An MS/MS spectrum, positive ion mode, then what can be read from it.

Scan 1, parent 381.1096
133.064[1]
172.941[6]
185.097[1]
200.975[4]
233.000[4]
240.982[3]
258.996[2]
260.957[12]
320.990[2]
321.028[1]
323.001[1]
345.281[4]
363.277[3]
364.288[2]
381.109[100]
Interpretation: Ion formula C20H22KO5+; adduct and structure open. This ion alone may not settle the call. It comes off at 1.0 min.

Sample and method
Species: Rattus norvegicus
Method: reversed phase LC-QTOF
Genotype: low capacity runner
Material: plasma
Time: 52 weeks of diet
Feeding state: Fed
Treatment: caloric restriction 40%
Title: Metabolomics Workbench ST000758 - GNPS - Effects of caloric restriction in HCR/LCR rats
